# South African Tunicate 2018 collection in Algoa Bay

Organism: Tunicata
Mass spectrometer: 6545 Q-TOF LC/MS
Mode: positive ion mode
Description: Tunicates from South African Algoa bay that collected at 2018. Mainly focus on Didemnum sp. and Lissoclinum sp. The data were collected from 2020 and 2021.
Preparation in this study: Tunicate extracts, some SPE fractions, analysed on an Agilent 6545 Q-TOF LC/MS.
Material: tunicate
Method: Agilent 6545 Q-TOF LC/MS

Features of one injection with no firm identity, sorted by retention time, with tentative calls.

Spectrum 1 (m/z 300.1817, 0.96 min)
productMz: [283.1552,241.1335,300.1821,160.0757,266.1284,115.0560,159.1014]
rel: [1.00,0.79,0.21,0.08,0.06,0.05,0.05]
annotation: ["C16H19N4O+ (loss of NH3)","C15H17N2O+ (loss of CH5N3)","precursor","C10H10NO+ (loss of C6H12N4)",null,null,null]
ID: Ion C16H22N5O+, likely [M+H]+ of C16H21N5O; structure open.
Chance of each structure for C16H21N5O [M+H]+: N=C(N)NCCCCC1=NCCc2c1[nH]c1cc(O)ccc21 (in silico) (11%) | N=C(N)NCCCCC1=NCCc2c1[nH]c1ccc(O)cc21 (in silico) (3%) | none of these (86%)

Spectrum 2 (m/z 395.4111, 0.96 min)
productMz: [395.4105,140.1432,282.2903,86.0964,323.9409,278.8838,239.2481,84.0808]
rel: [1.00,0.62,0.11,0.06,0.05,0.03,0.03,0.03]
annotation: ["precursor","C9H18N+ (piece *C1CC(C)(C)NC(C)(C)C1)","C17H36N3+ (loss of C7H15N)","C5H12N+",null,null,"C15H31N2+ (piece *CCCCCCNC1CC(C)(C)NC(C)(C)C1)","C5H10N+ tetrahydropyridinium (piperidine type)"]
ID: [M+H]+ of C24H50N4, probably HALS: 61260-55-7, CC1(C)CC(NCCCCCCNC2CC(C)(C)NC(C)(C)C2)CC(C)(C)N1.
Chance of each structure for C24H50N4 [M+H]+: HALS: 61260-55-7, CC1(C)CC(NCCCCCCNC2CC(C)(C)NC(C)(C)C2)CC(C)(C)N1 (72%) | CC1NC(C)(C)CC(NCCCCCCNC2CC(C)(C)NC(C)C2C)C1C (5%) | none of these (23%)

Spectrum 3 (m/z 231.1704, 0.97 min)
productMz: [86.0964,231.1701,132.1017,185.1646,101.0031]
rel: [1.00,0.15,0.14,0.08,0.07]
annotation: ["C5H12N+ (loss of C6H11NO3)","precursor","C6H14NO2+ (loss of C5H9NO)","C10H21N2O+ (loss of CH2O2)",null]
ID: Ion C11H23N2O3+, likely [M+H]+ of C11H22N2O3; structure open. Likely class: Carboxylic acids and derivatives.
Chance of each structure for C11H22N2O3 [M+H]+: Leucylvaline, CC(C)CC(N)C(=O)NC(C(=O)O)C(C)C (14%) | 2-(3-isobutylureido)-3-methylpentanoic acid, CCC(C)C(NC(=O)NCC(C)C)C(=O)O (5%) | 2-(butylcarbamoylamino)-4-methylpentanoic acid, CCCCNC(=O)NC(CC(C)C)C(=O)O (3%) | none of these (78%)

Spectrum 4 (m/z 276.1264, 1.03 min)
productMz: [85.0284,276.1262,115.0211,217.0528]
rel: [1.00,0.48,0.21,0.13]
annotation: ["C4H5O2+ (loss of C8H17NO2S)","precursor","C5H7OS+ (loss of C7H15NO3)","C9H13O4S+ (loss of C3H9N)"]
ID: Tentative composition C12H22NO4S+.

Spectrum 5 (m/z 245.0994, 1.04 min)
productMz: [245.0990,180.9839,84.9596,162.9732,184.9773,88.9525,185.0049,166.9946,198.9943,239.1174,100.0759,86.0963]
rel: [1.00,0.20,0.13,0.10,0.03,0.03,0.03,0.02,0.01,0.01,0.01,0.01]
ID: Low-mass fragments fit 100.0759 C5H10NO+, 86.0963 C5H12N+.

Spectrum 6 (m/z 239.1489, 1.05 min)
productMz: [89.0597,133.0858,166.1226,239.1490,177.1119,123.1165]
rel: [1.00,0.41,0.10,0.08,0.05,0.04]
annotation: ["C4H9O2+ (piece *CCOCCO)","C6H13O3+ (piece *CCOCCOCCO)",null,"precursor","C8H17O4+ (piece *CCOCCOCCOCCO)","C9H15+ (loss of CH8O6)"]
ID: [M+H]+ of C10H22O6, probably pentaethylene glycol, OCCOCCOCCOCCOCCO. Likely class: Organooxygen compounds.
Chance of each structure for C10H22O6 [M+H]+: pentaethylene glycol, OCCOCCOCCOCCOCCO (89%) | none of these (11%)

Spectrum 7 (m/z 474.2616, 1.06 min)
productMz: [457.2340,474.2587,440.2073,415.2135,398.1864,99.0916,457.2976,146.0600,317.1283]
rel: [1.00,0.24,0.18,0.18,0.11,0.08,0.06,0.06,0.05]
annotation: ["C26H29N6O2+ (loss of NH3)","precursor",null,"C25H27N4O2+ (loss of CH5N3)",null,"C5H11N2+",null,"C9H8NO+","C20H17N2O2+ (loss of C6H15N5)"]
ID: Ion C26H32N7O2+, likely [M+H]+ of C26H31N7O2; structure open.

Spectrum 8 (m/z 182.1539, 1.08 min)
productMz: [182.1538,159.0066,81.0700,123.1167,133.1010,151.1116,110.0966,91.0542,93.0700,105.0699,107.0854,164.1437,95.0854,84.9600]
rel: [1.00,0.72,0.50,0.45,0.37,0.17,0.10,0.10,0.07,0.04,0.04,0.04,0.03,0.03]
annotation: ["precursor",null,"C6H9+ (loss of C5H11NO)","C9H15+ (loss of C2H5NO)","C10H13+ (loss of CH7NO)","C10H15O+ (loss of CH5N)","C7H12N+ (loss of C4H8O)","C7H7+ (loss of C4H13NO)","C7H9+ (loss of C4H11NO)","C8H9+ (loss of C3H11NO)","C8H11+ (loss of C3H9NO)","C11H18N+ (loss of H2O)","C7H11+ (loss of C4H9NO)",null]
ID: The ion is C11H20NO+.

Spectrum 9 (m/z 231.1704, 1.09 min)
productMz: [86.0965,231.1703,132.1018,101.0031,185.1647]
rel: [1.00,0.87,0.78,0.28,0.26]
annotation: ["C5H12N+ (loss of C6H11NO3)","precursor","C6H14NO2+ (loss of C5H9NO)",null,"C10H21N2O+ (loss of CH2O2)"]
ID: Ion C11H23N2O3+, likely [M+H]+ of C11H22N2O3; structure open. Likely class: Carboxylic acids and derivatives.
Chance of each structure for C11H22N2O3 [M+H]+: Valylleucine, CC(C)CC(NC(=O)C(N)C(C)C)C(=O)O (25%) | ValylIsoleucine, CCC(C)C(NC(=O)C(N)C(C)C)C(=O)O (11%) | Leucylvaline, CC(C)CC(N)C(=O)NC(C(=O)O)C(C)C (4%) | none of these (60%)

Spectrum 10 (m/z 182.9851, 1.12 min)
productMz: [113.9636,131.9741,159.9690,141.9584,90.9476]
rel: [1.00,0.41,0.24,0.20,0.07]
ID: Likely inorganic or metal-containing ion.

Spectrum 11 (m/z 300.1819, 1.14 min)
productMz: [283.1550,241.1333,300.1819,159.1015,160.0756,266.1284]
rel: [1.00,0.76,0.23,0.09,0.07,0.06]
annotation: ["C16H19N4O+ (loss of NH3)","C15H17N2O+ (loss of CH5N3)","precursor",null,"C10H10NO+ (loss of C6H12N4)",null]
ID: Ion C16H22N5O+, likely [M+H]+ of C16H21N5O; structure open.
Chance of each structure for C16H21N5O [M+H]+: N=C(N)NCCCCC1=NCCc2c1[nH]c1cc(O)ccc21 (in silico) (11%) | N=C(N)NCCCCC1=NCCc2c1[nH]c1ccc(O)cc21 (in silico) (3%) | none of these (86%)

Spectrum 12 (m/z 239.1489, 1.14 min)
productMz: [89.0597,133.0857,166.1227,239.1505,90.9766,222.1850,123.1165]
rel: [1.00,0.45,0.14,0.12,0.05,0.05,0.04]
annotation: ["C4H9O2+ (piece *CCOCCO)","C6H13O3+ (piece *CCOCCOCCO)",null,"precursor",null,null,"C9H15+ (loss of CH8O6)"]
ID: [M+H]+ of C10H22O6, probably pentaethylene glycol, OCCOCCOCCOCCOCCO. Likely class: Organooxygen compounds.
Chance of each structure for C10H22O6 [M+H]+: pentaethylene glycol, OCCOCCOCCOCCOCCO (87%) | none of these (13%)

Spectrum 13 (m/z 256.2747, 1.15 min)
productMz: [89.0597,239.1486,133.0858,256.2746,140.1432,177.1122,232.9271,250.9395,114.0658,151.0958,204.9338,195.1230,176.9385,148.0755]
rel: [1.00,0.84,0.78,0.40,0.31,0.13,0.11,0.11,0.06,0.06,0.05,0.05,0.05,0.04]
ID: Low-mass fragments fit 140.1432 C9H18N+.

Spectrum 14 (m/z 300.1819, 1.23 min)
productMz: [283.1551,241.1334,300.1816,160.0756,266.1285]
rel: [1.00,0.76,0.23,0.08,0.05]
annotation: ["C16H19N4O+ (loss of NH3)","C15H17N2O+ (loss of CH5N3)","precursor","C10H10NO+ (loss of C6H12N4)",null]
ID: Ion C16H22N5O+, likely [M+H]+ of C16H21N5O; structure open.
Chance of each structure for C16H21N5O [M+H]+: N=C(N)NCCCCC1=NCCc2c1[nH]c1cc(O)ccc21 (in silico) (11%) | N=C(N)NCCCCC1=NCCc2c1[nH]c1ccc(O)cc21 (in silico) (3%) | none of these (86%)

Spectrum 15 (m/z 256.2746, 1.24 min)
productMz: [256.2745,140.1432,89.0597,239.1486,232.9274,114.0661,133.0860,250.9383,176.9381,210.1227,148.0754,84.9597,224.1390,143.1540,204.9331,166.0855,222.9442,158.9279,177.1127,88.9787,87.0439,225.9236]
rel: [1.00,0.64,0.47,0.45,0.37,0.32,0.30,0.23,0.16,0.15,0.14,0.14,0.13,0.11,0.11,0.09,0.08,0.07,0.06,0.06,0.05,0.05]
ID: Low-mass fragments fit 143.1540 C8H19N2+, 140.1432 C9H18N+.

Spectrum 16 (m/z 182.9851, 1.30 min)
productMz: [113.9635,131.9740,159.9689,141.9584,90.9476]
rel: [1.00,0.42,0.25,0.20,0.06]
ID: Likely inorganic or metal-containing ion.

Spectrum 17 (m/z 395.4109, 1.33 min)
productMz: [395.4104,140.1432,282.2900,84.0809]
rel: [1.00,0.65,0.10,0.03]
annotation: ["precursor","C9H18N+ (piece *C1CC(C)(C)NC(C)(C)C1)","C17H36N3+ (loss of C7H15N)","C5H10N+ tetrahydropyridinium (piperidine type)"]
ID: [M+H]+ of C24H50N4, probably HALS: 61260-55-7, CC1(C)CC(NCCCCCCNC2CC(C)(C)NC(C)(C)C2)CC(C)(C)N1.
Chance of each structure for C24H50N4 [M+H]+: HALS: 61260-55-7, CC1(C)CC(NCCCCCCNC2CC(C)(C)NC(C)(C)C2)CC(C)(C)N1 (74%) | CC1NC(C)(C)CC(NCCCCCCNC2CC(C)(C)NC(C)C2C)C1C (5%) | none of these (21%)

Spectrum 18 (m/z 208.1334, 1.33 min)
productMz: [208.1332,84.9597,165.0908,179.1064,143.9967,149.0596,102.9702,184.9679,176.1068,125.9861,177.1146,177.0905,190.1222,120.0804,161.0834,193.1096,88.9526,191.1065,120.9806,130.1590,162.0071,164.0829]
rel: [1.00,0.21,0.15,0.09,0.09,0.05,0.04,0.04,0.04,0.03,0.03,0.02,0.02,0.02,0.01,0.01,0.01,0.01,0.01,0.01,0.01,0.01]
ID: The ion is C12H18NO2+.

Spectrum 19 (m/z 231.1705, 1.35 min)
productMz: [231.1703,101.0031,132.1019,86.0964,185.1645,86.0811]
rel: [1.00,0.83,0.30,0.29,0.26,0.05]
annotation: ["precursor",null,"C6H14NO2+ (loss of C5H9NO)","C5H12N+ (loss of C6H11NO3)","C10H21N2O+ (loss of CH2O2)",null]
ID: Ion C11H23N2O3+, likely [M+H]+ of C11H22N2O3; structure open. Likely class: Carboxylic acids and derivatives.
Chance of each structure for C11H22N2O3 [M+H]+: 2-(5-aminopentanoylamino)-4-methylpentanoic acid, CC(C)CC(NC(=O)CCCCN)C(=O)O (30%) | Valylleucine, CC(C)CC(NC(=O)C(N)C(C)C)C(=O)O (19%) | 2-(3-isobutylureido)-3-methylpentanoic acid, CCC(C)C(NC(=O)NCC(C)C)C(=O)O (9%) | none of these (42%)

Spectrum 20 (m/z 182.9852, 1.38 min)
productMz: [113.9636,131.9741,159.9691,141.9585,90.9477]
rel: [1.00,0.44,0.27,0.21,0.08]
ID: Likely inorganic or metal-containing ion.

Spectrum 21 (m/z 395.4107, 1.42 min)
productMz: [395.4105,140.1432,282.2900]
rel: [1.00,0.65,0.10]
annotation: ["precursor","C9H18N+ (piece *C1CC(C)(C)NC(C)(C)C1)","C17H36N3+ (loss of C7H15N)"]
ID: [M+H]+ of C24H50N4, probably HALS: 61260-55-7, CC1(C)CC(NCCCCCCNC2CC(C)(C)NC(C)(C)C2)CC(C)(C)N1.
Chance of each structure for C24H50N4 [M+H]+: HALS: 61260-55-7, CC1(C)CC(NCCCCCCNC2CC(C)(C)NC(C)(C)C2)CC(C)(C)N1 (74%) | CC1NC(C)(C)CC(NCCCCCCNC2CC(C)(C)NC(C)C2C)C1C (5%) | none of these (21%)

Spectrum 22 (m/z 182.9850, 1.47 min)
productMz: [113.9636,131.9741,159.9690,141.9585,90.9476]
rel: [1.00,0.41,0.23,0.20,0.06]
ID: Likely inorganic or metal-containing ion.
